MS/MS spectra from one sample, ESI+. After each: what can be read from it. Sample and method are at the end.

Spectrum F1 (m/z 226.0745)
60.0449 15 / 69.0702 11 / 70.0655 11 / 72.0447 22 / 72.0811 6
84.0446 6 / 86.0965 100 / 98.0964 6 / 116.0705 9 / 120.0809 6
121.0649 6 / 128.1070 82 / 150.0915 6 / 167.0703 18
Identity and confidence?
Tentative formulas, best first: C7H16NO5S+ (74% of fragment height). Low-mass fragments fit 150.0915 C9H12NO+, 120.0809 C8H10N+, 116.0705 C5H10NO2+, 98.0964 C6H12N+, 86.0965 C5H12N+, 84.0446 C4H6NO+, 72.0811 C4H10N+, 72.0447 C3H6NO+, 70.0655 C4H8N+, 69.0702 C5H9+, 60.0449 C2H6NO+. Commonly read as 86.0965 (leucine or isoleucine immonium), though other structures fit. Retention time: 29 s.

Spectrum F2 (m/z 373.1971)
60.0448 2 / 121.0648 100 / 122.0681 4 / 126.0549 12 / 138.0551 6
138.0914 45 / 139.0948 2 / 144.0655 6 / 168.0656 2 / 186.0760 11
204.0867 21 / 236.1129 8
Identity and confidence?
Tentative formulas, best first: C17H29N2O7+ (97% of fragment height). If C17H29N2O7+: assigned ions: 236.1129 C9H18NO6+, 204.0867 C8H14NO5+, 186.0760 C8H12NO4+, 144.0655 C6H10NO3+, 138.0914 C8H12NO+, 138.0551 C7H8NO2+, 126.0549 C6H8NO2+, 121.0648 C8H9O+. Retention time: 22 s.

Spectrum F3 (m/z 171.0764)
70.0654 1 / 72.0811 1 / 95.0604 1 / 96.0682 20 / 97.0766 2 C5H9N2+
109.0760 1 / 110.0714 1 / 125.0710 30 C6H9N2O+ / 126.0745 1 / 153.0654 1
171.0765 100 C7H11N2O3+ (precursor)
Annotation?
Tentatively 1-methyl-5-imidazolelactic acid, Cn1cncc1CC(O)C(=O)O (C7H10N2O3, [M+H]+). Class: Azoles. Retention time: 16 s.
Possible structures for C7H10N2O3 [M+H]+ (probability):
  1-methyl-5-imidazolelactic acid, Cn1cncc1CC(O)C(=O)O (0.63)
  none of these (0.37)

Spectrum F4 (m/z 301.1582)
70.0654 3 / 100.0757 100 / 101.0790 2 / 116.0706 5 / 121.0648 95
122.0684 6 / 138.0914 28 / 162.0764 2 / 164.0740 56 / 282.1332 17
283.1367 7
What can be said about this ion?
Tentative formulas, best first: C14H25N2O3S+ (82% of fragment height). Retention time: 22 s.

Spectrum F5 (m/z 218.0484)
70.0654 2 / 72.0810 17 C4H10N+ / 74.0603 8 C3H8NO+ / 85.0285 6 C4H5O2+ / 86.0965 3
93.0699 3 / 116.0706 6 C5H10NO2+ / 120.0570 5 / 121.0648 100 C8H9O+ / 122.0681 4
201.0216 48 C8H9O4S+ / 202.0248 2 / 218.0484 4 C8H12NO4S+ (precursor)
Identity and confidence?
Tentatively Tyramine O-sulfate, NCCc1ccc(OS(=O)(=O)O)cc1 (C8H11NO4S, [M+H]+). Class: Organic sulfuric acids and derivatives. Retention time: 22 s.
Possible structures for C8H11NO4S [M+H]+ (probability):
  Tyramine O-sulfate, NCCc1ccc(OS(=O)(=O)O)cc1 (0.64)
  none of these (0.36)

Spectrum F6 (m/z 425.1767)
84.0445 27 C4H6NO+ / 126.0550 100 C6H8NO2+ / 127.0584 3 / 138.0550 44 C7H8NO2+ / 144.0656 7 C6H10NO3+
168.0656 14 C8H10NO3+ / 186.0761 11 C8H12NO4+ / 204.0868 67 C8H14NO5+ / 205.0902 2
What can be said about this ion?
Tentatively NAGOS-2, CC(=O)NC1C(O)OC(CO)C(OC2OC(CO)C(O)C(O)C2NC(C)=O)C1O or a related isomer (C16H28N2O11, [M+H]+). Class: Organooxygen compounds. Retention time: 19 s.
Possible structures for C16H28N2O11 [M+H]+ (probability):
  NAGOS-2, CC(=O)NC1C(O)OC(CO)C(OC2OC(CO)C(O)C(O)C2NC(C)=O)C1O (0.35)
  GlcpNAc-(1->3)-GalpNAc, CC(=O)NC1C(OC2C(O)C(CO)OC(O)C2NC(C)=O)OC(CO)C(O)C1O (0.20)
  CC(=O)NC1C(O)OC(COC2OC(CO)C(O)C(O)C2NC(C)=O)C(O)C1O (0.05)
  alpha-GalpNAc-(1->3)-GalfNAc, CC(=O)NC1C(OC2C(NC(C)=O)C(O)OC2C(O)CO)OC(CO)C(O)C1O (0.04)
  none of these (0.36)

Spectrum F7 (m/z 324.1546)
70.0654 56 C4H8N+ / 72.0811 22 C4H10N+ / 84.0809 23 C5H10N+ / 86.0965 41 C5H12N+ / 105.0700 24 C8H9+
115.0866 94 C5H11N2O+ / 120.0808 98 C8H10N+ / 122.0965 26 C8H12N+ / 130.0863 23 C6H12NO2+ / 136.0758 71 C8H10NO+
143.0816 47 C6H11N2O2+ / 165.0548 48 C9H9O3+ / 182.0813 100 C9H12NO3+ / 191.1179 42 C11H15N2O+
Identity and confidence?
Tentatively Ala-Ala-Tyr, CC(N)C(=O)NC(C)C(=O)NC(Cc1ccc(O)cc1)C(=O)O or a related isomer (C15H21N3O5, [M+H]+). Retention time: 33 s.
Possible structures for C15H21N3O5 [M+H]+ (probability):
  Ala-Ala-Tyr, CC(N)C(=O)NC(C)C(=O)NC(Cc1ccc(O)cc1)C(=O)O (0.60)
  none of these (0.40)

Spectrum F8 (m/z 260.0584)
83.0605 16 / 84.0445 19 C4H6NO+ / 84.0809 13 C5H10N+ / 86.0965 49 / 121.0648 100 C8H9O+
132.1019 17 / 138.0914 21 C8H12NO+ / 180.1019 38 C10H14NO2+ / 197.1285 26 / 201.0216 16 C8H9O4S+
218.0484 16 C8H12NO4S+ / 242.1504 35 / 243.1337 17 / 260.0586 29 C10H14NO5S+ (precursor)
Identity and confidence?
Ion C10H14NO5S+, likely [M+H]+ of C10H13NO5S; structure open. Retention time: 27 s.
Possible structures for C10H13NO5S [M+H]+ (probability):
  [4-(2-acetamidoethyl)phenyl] hydrogen sulfate, CC(=O)NCCc1ccc(OS(=O)(=O)O)cc1 (0.25)
  CC(=O)NCCc1cccc(OS(=O)(=O)O)c1 (in silico) (0.11)
  none of these (0.64)

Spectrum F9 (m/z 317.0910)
70.0654 17 C4H8N+ / 72.0810 17 C4H10N+ / 86.0965 78 C5H12N+ / 88.0394 20 C3H6NO2+ / 116.0277 30 C3H6N3S+
116.0706 35 C5H10NO2+ / 126.0121 100 C4H4N3S+ / 143.1180 17 C7H15N2O+ / 144.0227 99 C4H6N3OS+ / 173.1285 14 C8H17N2O2+
186.0874 14 C7H12N3O3+ / 198.0332 14 C7H8N3O2S+ / 213.0441 16 C7H9N4O2S+ / 317.0907 24 C11H17N4O5S+ (precursor)
Annotation?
Ion C11H17N4O5S+, likely [M+H]+ of C11H16N4O5S; structure open. Retention time: 35 s.

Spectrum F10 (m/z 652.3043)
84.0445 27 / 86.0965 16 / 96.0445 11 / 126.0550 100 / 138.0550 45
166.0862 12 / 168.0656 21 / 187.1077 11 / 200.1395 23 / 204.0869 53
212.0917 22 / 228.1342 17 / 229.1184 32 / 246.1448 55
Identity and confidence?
Low-mass fragments fit 86.0965 C5H12N+, 84.0445 C4H6NO+. Commonly read as 86.0965 (leucine or isoleucine immonium), 84.0445 (glutamate or glutamine fragment), though other structures fit. Retention time: 35 s.

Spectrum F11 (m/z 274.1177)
72.0810 33 C4H10N+ / 84.0809 69 C5H10N+ / 86.0965 52 / 91.0542 9 C7H7+ / 110.0713 100 C5H8N3+
129.1022 35 / 143.1179 10 / 156.0769 52 C6H10N3O2+ / 157.1337 24 / 161.0922 9
185.1286 10 / 228.1133 21 C13H14N3O+ / 257.1860 8 / 274.1182 22 C14H16N3O3+ (precursor)
Best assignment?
Tentatively O=C(Cc1ccccc1)NC(Cc1cnc[nH]1)C(=O)O or a related isomer (C14H15N3O3, [M+H]+). Retention time: 39 s.
Possible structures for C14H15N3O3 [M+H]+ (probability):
  O=C(Cc1ccccc1)NC(Cc1cnc[nH]1)C(=O)O (0.21)
  none of these (0.79)

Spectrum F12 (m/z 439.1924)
84.0445 25 C4H6NO+ / 86.0965 3 / 98.0601 2 / 121.0649 2 / 126.0550 100 C6H8NO2+
127.0585 3 / 138.0550 51 C7H8NO2+ / 144.0656 7 C6H10NO3+ / 168.0656 17 C8H10NO3+ / 186.0761 14 C8H12NO4+
204.0868 77 C8H14NO5+ / 205.0902 3
What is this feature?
Tentatively alpha-GalNpAc-(1->3)-GalpNAc-OMe, COC1OC(CO)C(O)C(OC2OC(CO)C(O)C(O)C2NC(C)=O)C1NC(C)=O or a related isomer (C17H30N2O11, [M+H]+). Class: Organooxygen compounds. Retention time: 23 s.
Possible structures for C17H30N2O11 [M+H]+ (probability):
  alpha-GalNpAc-(1->3)-GalpNAc-OMe, COC1OC(CO)C(O)C(OC2OC(CO)C(O)C(O)C2NC(C)=O)C1NC(C)=O (0.06)
  COC1OC(CO)C(OC2OC(CO)C(O)C(O)C2NC(C)=O)C(O)C1NC(C)=O (0.06)
  none of these (0.88)

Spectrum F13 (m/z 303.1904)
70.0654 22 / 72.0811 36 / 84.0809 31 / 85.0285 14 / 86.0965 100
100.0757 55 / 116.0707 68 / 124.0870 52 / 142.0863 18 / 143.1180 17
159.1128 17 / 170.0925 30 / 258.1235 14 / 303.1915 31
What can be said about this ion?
Tentative formulas, best first: C14H27N2O5+ (80% of fragment height). Low-mass fragments fit 116.0707 C5H10NO2+, 86.0965 C5H12N+, 85.0285 C4H5O2+, 84.0809 C5H10N+, 72.0811 C4H10N+, 70.0654 C4H8N+. Commonly read as 86.0965 (leucine or isoleucine immonium), 84.0809 (lysine or pipecolate immonium), 70.0654 (proline immonium), though other structures fit. Retention time: 29 s.

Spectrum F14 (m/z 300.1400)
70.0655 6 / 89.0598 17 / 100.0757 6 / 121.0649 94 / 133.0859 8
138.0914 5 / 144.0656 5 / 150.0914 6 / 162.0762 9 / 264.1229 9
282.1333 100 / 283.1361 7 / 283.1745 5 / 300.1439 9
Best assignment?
Low-mass fragments fit 89.0598 C4H9O2+, 70.0655 C4H8N+. Commonly read as 89.0598 (polyethylene glycol unit), though other structures fit. Retention time: 24 s.

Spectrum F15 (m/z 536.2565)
72.0810 29 C4H10N+ / 84.0445 34 C4H6NO+ / 126.0550 100 C6H8NO2+ / 127.0866 7 C6H11N2O+ / 138.0549 11 C7H8NO2+
141.1022 12 C7H13N2O+ / 169.0972 15 C8H13N2O2+ / 186.1237 99 C8H16N3O2+ / 200.1393 10 C9H18N3O2+ / 204.0867 26
214.1187 80 C9H16N3O3+ / 228.1344 7 C10H18N3O3+ / 315.1654 7 / 333.1765 11 C13H25N4O6+
What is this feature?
Best ion formula, uncertain: C21H38N5O11+. Retention time: 23 s.

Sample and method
Source given for the study: environmental samples
Mass spectrometer: Q Exactive
Preparation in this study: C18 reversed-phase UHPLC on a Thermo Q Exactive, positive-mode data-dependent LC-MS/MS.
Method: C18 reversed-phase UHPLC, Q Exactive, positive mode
Title: EMP 500 Metabolomics
